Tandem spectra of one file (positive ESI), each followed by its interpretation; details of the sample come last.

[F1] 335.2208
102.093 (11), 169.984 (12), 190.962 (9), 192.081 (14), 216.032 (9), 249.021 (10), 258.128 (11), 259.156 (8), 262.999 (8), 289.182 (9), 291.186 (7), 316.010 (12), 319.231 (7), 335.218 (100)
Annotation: Ion formula probably C18H32NaO4+. This scan alone may not settle the call. RT = 382 s

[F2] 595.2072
85.024 (18), 129.055 (26, C6H9O3+), 147.065 (35, C6H11O4+), 153.017 (41, C7H5O4+), 161.057 (19), 175.040 (13), 207.059 (18), 285.077 (22, C16H13O5+), 287.092 (100, C16H15O5+), 288.094 (16), 415.140 (24, C22H23O8+), 449.143 (19, C22H25O10+), 593.180 (12), 593.304 (38)
Annotation: Ion formula probably C28H35O14+. Estimated probability 0.64. RT = 208 s

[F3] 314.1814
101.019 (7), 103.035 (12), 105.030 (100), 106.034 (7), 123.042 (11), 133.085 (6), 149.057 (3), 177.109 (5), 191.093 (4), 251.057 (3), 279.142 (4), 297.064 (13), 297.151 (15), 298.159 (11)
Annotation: Ion formula probably C12H28NO8+. This spectrum alone may not be enough to confirm it. Some main peaks are unassigned, so the spectrum may be mixed. RT = 91 s

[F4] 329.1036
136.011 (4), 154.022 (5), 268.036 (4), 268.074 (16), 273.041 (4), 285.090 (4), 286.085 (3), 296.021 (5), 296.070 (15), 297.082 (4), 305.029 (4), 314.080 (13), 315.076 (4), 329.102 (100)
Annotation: Ion C18H17O6+, likely [M+H]+ of C18H16O6; structure open. RT = 365 s

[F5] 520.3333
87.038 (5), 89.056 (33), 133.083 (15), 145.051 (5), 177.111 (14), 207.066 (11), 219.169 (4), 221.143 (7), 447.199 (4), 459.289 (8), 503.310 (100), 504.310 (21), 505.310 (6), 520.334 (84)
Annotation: Ion formula probably C22H50NO12+. This scan alone may not settle the call. RT = 135 s

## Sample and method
Organism or sample type: Citrus sinensis
Mass spectrometer: maXis 4G
Study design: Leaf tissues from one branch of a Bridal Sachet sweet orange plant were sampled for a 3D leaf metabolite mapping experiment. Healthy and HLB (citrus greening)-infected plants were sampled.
Sample: material: leaf; extract: ethanol (100%)
Project: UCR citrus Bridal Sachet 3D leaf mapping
Tags: citrus, orange, HLB, greening, leaf
MassIVE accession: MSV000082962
